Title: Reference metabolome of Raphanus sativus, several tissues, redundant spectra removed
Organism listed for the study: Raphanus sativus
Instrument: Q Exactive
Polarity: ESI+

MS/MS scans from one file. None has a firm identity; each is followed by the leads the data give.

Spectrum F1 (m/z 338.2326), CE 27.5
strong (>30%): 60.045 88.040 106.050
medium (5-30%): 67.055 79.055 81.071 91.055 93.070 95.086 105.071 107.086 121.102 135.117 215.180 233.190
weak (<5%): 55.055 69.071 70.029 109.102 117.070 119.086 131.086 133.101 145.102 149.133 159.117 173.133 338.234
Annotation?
Ion C19H32NO4+, likely [M+H]+ of C19H31NO4; structure open.
Fragment ions: 55.055: C4H7+; 60.045: C2H6NO+; 67.055: C5H7+; 79.055: C6H7+; 81.071: C6H9+; 88.040: C3H6NO2+; 91.055: C7H7+; 93.070: C7H9+; 95.086: C7H11+; 105.071: C8H9+; 106.050: C3H8NO3+; 107.086: C8H11+; 121.102: C9H13+; 135.117: C10H15+; 145.102: C11H13+ loss of C8H19NO4; 215.180: C16H23+ loss of C3H9NO4; 338.234: C19H32NO4+ (precursor)

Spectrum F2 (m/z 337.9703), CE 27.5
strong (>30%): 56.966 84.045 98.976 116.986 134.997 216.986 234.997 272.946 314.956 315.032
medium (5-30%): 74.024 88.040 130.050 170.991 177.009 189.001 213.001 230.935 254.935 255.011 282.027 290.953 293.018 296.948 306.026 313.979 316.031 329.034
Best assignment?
By mass alone: 130.050 C5H8NO3+, 84.045 C4H6NO+. Possible markers: 84.045 (glutamate or glutamine fragment).

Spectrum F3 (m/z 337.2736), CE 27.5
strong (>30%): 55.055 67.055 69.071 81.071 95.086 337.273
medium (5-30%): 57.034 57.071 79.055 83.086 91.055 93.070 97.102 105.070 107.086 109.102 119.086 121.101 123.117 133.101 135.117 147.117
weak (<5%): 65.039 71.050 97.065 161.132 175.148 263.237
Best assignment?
Likely the lipid MG 18:2 (C21H38O4, [M+H-H2O]+).
Fragment ions: 55.055: C4H7+; 57.034: C3H5O+; 57.071: C4H9+; 65.039: C5H5+; 67.055: C5H7+; 69.071: C5H9+; 71.050: C4H7O+; 79.055: C6H7+; 81.071: C6H9+; 83.086: C6H11+; 91.055: C7H7+; 93.070: C7H9+; 95.086: C7H11+; 97.065: C6H9O+; 97.102: C7H13+; 105.070: C8H9+; 107.086: C8H11+; 109.102: C8H13+; 119.086: C9H11+; 121.101: C9H13+; 123.117: C9H15+; 133.101: C10H13+; 135.117: C10H15+; 147.117: C11H15+ loss of C10H22O3; 161.132: C12H17+ loss of C9H20O3; 175.148: C13H19+ loss of C8H18O3; 263.237: C18H31O+ loss of C3H6O2; 337.273: C21H37O3+ (precursor)

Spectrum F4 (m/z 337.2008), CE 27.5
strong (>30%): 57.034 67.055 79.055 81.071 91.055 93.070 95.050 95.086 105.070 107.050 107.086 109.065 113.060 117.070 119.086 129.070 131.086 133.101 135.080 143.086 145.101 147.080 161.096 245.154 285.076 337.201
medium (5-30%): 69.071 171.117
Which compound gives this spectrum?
Ion C19H29O5+, likely [M+H]+ of C19H28O5; structure open.
Fragment ions: 57.034: C3H5O+; 67.055: C5H7+; 69.071: C5H9+; 79.055: C6H7+; 81.071: C6H9+; 91.055: C7H7+; 93.070: C7H9+; 95.050: C6H7O+; 95.086: C7H11+; 105.070: C8H9+; 107.050: C7H7O+; 107.086: C8H11+; 109.065: C7H9O+; 113.060: C6H9O2+; 117.070: C9H9+; 119.086: C9H11+; 129.070: C10H9+; 131.086: C10H11+; 133.101: C10H13+; 135.080: C9H11O+; 143.086: C11H11+ loss of C8H18O5; 145.101: C11H13+ loss of C8H16O5; 147.080: C10H11O+ loss of C9H18O4; 161.096: C11H13O+ loss of C8H16O4; 171.117: C13H15+ loss of C6H14O5; 245.154: C16H21O2+ loss of C3H8O3; 337.201: C19H29O5+ (precursor)

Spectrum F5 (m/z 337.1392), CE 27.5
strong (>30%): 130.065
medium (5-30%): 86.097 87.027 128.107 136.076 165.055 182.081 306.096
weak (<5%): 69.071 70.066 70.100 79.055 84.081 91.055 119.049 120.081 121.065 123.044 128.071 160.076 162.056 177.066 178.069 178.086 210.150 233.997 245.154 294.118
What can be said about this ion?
Candidate ion formulas, none certain: C16H21N2O6+ 0.46. By mass alone: 136.076 C8H10NO+, 130.065 C9H8N+, 128.107 C7H14NO+, 86.097 C5H12N+. Possible markers: 130.065 (indole methylene), 86.097 (leucine or isoleucine immonium).

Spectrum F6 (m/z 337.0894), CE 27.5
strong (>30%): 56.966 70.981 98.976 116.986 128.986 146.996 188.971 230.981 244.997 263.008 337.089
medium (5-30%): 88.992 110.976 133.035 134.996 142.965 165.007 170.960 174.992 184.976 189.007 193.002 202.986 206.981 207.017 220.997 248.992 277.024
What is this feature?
Likely calcium adduct ion: CaC8H22N2O8Na+.

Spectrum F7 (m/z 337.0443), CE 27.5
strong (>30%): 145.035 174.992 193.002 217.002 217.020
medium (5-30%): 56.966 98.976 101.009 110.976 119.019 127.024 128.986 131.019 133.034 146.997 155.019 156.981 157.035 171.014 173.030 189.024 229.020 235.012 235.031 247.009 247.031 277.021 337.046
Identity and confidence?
Likely metal adduct ion.

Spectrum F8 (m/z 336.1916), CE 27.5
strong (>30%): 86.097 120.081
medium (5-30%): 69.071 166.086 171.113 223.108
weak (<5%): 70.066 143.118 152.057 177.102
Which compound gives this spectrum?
Tentatively Ile-Gly-Phe, CCC(C)C(N)C(=O)NCC(=O)NC(Cc1ccccc1)C(=O)O or a related isomer (C17H25N3O4, [M+H]+).
Fragment ions: 69.071: C5H9+; 86.097: C5H12N+; 120.081: C8H10N+; 166.086: C9H12NO2+ loss of C8H14N2O2; 171.113: C8H15N2O2+ loss of C9H11NO2; 223.108: C11H15N2O3+ loss of C6H11NO
Structure candidates for C17H25N3O4 [M+H]+, most likely first: Ile-Gly-Phe, CCC(C)C(N)C(=O)NCC(=O)NC(Cc1ccccc1)C(=O)O (61%); Leu-Gly-Phe, CC(C)CC(N)C(=O)NCC(=O)NC(Cc1ccccc1)C(=O)O (15%); none of these (24%)

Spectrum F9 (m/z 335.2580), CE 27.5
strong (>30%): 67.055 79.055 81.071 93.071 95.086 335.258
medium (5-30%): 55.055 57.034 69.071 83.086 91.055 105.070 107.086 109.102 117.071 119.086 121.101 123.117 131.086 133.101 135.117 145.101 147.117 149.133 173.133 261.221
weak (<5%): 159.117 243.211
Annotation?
A weak lead: MG 18:3, C21H36O4, [M+H-H2O]+.
Fragment ions: 55.055: C4H7+; 57.034: C3H5O+; 67.055: C5H7+; 69.071: C5H9+; 79.055: C6H7+; 81.071: C6H9+; 83.086: C6H11+; 91.055: C7H7+; 93.071: C7H9+; 95.086: C7H11+; 105.070: C8H9+; 107.086: C8H11+; 109.102: C8H13+; 117.071: C9H9+; 119.086: C9H11+; 121.101: C9H13+; 123.117: C9H15+; 131.086: C10H11+; 133.101: C10H13+; 135.117: C10H15+; 145.101: C11H13+ loss of C10H22O3; 147.117: C11H15+ loss of C10H20O3; 149.133: C11H17+ loss of C10H18O3; 159.117: C12H15+ loss of C9H20O3; 173.133: C13H17+ loss of C8H18O3; 243.211: C18H27+ loss of C3H8O3; 261.221: C18H29O+ loss of C3H6O2; 335.258: C21H35O3+ (precursor)

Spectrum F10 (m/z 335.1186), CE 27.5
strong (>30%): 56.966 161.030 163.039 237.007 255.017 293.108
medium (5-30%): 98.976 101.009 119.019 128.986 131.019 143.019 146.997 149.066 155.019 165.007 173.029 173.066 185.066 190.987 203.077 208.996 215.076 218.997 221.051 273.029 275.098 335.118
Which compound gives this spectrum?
Losses from the precursor: C2H2O to 293.108, C2H4O2 to 275.098, C5H8O4 to 203.077, C6H10O5 to 173.066.

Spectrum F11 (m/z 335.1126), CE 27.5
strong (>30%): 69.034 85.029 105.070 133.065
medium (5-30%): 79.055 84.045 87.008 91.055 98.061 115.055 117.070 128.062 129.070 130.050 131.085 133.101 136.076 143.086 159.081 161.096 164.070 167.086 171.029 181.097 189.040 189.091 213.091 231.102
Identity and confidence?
Best ion formula, uncertain: C17H19O7+.
Fragment ions: 69.034: C4H5O+; 79.055: C6H7+; 85.029: C4H5O2+; 87.008: C3H3O3+; 91.055: C7H7+; 105.070: C8H9+; 115.055: C9H7+; 117.070: C9H9+; 129.070: C10H9+; 131.085: C10H11+; 133.065: C9H9O+; 133.101: C10H13+; 143.086: C11H11+ loss of C6H8O7; 159.081: C11H11O+ loss of C6H8O6; 161.096: C11H13O+ loss of C6H6O6; 167.086: C13H11+ loss of C4H8O7; 171.029: C7H7O5+ loss of C10H12O2; 189.040: C7H9O6+ loss of C10H10O; 189.091: C12H13O2+ loss of C5H6O5; 213.091: C14H13O2+ loss of C3H6O5; 231.102: C14H15O3+ loss of C3H4O4

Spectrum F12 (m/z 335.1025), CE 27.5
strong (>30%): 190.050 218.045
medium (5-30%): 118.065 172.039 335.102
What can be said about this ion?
Ion C19H15N2O4+, likely [M+H]+ of C19H14N2O4; structure open.
Fragment ions: 118.065: C8H8N+; 172.039: C10H6NO2+ loss of C9H9NO2; 190.050: C10H8NO3+ loss of C9H7NO; 218.045: C11H8NO4+ loss of C8H7N; 335.102: C19H15N2O4+ (precursor)

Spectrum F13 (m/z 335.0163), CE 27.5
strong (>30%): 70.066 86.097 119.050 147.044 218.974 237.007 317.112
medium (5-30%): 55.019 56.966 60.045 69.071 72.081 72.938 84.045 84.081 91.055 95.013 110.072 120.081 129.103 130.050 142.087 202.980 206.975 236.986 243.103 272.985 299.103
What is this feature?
By mass alone: 130.050 C5H8NO3+, 129.103 C6H13N2O+, 120.081 C8H10N+, 110.072 C5H8N3+, 95.013 C5H3O2+, 91.055 C7H7+, 84.081 C5H10N+, 84.045 C4H6NO+. Possible markers: 120.081 (phenylalanine immonium), 110.072 (histidine immonium), 91.055 (benzyl or tropylium).

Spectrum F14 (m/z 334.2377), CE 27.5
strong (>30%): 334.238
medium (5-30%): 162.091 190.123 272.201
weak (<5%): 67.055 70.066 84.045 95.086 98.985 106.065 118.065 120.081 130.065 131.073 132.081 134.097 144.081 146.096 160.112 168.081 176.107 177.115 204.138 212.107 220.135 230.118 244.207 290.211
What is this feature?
Ion C20H32NO3+, likely [M+H]+ of C20H31NO3; structure open.
Fragment ions: 67.055: C5H7+; 70.066: C4H8N+; 84.045: C4H6NO+; 95.086: C7H11+; 106.065: C7H8N+; 118.065: C8H8N+; 120.081: C8H10N+; 130.065: C9H8N+; 131.073: C9H9N+•; 132.081: C9H10N+; 134.097: C9H12N+; 144.081: C10H10N+ loss of C10H22O3; 146.096: C10H12N+ loss of C10H20O3; 160.112: C11H14N+ loss of C9H18O3; 162.091: C10H12NO+ loss of C10H20O2; 168.081: C12H10N+ loss of C8H22O3; 176.107: C11H14NO+ loss of C9H18O2; 190.123: C12H16NO+ loss of C8H16O2; 204.138: C13H18NO+ loss of C7H14O2; 244.207: C17H26N+ loss of C3H6O3; 272.201: C18H26NO+ loss of C2H6O2; 334.238: C20H32NO3+ (precursor)

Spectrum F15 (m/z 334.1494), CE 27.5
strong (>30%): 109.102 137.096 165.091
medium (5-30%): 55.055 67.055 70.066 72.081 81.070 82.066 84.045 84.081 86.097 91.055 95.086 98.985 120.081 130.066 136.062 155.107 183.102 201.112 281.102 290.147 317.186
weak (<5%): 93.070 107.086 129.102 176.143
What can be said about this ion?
Best ion formula, uncertain: C14H24NO8+.
Fragment ions: 55.055: C4H7+; 67.055: C5H7+; 70.066: C4H8N+; 72.081: C4H10N+; 81.070: C6H9+; 82.066: C5H8N+; 84.045: C4H6NO+; 84.081: C5H10N+; 86.097: C5H12N+; 91.055: C7H7+; 93.070: C7H9+; 95.086: C7H11+; 107.086: C8H11+; 109.102: C8H13+; 120.081: C8H10N+; 130.066: C9H8N+; 136.062: C4H10NO4+ loss of C10H14O4; 137.096: C9H13O+ loss of C5H11NO7; 155.107: C9H15O2+ loss of C5H9NO6; 165.091: C10H13O2+ loss of C4H11NO6; 176.143: C12H18N+ loss of C2H6O8; 183.102: C10H15O3+ loss of C4H9NO5; 201.112: C10H17O4+ loss of C4H7NO4; 281.102: C14H17O6+ loss of 2 H2O + NH3

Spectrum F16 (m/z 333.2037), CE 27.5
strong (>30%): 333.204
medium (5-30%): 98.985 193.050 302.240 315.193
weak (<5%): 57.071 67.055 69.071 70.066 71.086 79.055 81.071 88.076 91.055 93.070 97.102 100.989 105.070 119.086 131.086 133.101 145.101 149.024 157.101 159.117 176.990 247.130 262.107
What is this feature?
Losses from the precursor: H2O to 315.193. By mass alone: 133.101 C10H13+, 131.086 C10H11+, 119.086 C9H11+, 105.070 C8H9+, 97.102 C7H13+, 93.070 C7H9+, 91.055 C7H7+, 88.076 C4H10NO+, 79.055 C6H7+.

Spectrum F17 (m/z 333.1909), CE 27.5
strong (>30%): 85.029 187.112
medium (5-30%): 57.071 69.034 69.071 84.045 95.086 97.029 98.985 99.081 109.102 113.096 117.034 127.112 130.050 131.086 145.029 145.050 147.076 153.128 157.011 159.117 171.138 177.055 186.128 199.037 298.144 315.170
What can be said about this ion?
Best ion formula, uncertain: C16H29O7+.
Fragment ions: 57.071: C4H9+; 69.034: C4H5O+; 69.071: C5H9+; 85.029: C4H5O2+; 95.086: C7H11+; 97.029: C5H5O2+; 99.081: C6H11O+; 109.102: C8H13+; 113.096: C7H13O+; 117.034: C8H5O+; 127.112: C8H15O+; 131.086: C10H11+; 145.029: C9H5O2+ loss of C7H24O5; 145.050: C6H9O4+ loss of C10H20O3; 153.128: C10H17O+ loss of C6H12O6; 159.117: C12H15+ loss of C4H14O7; 171.138: C10H19O2+ loss of C6H10O5; 177.055: C10H9O3+ loss of C6H20O4; 187.112: C13H15O+ loss of C3H14O6

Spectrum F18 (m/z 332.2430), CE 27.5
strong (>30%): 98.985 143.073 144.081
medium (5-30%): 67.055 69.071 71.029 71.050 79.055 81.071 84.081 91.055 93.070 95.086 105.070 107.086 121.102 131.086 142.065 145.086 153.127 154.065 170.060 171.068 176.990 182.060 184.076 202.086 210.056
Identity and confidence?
By mass alone: 153.127 C10H17O+, 131.086 C10H11+, 121.102 C9H13+, 107.086 C8H11+, 105.070 C8H9+, 95.086 C7H11+, 93.070 C7H9+, 84.081 C5H10N+.

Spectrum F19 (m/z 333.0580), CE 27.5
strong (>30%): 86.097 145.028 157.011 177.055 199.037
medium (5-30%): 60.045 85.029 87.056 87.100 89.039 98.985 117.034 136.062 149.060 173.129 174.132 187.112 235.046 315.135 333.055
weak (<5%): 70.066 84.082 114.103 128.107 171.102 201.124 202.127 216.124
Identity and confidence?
By mass alone: 136.062 C5H6N5+, 89.039 C7H5+, 87.056 C3H7N2O+, 86.097 C5H12N+, 85.029 C4H5O2+. Possible markers: 86.097 (leucine or isoleucine immonium).
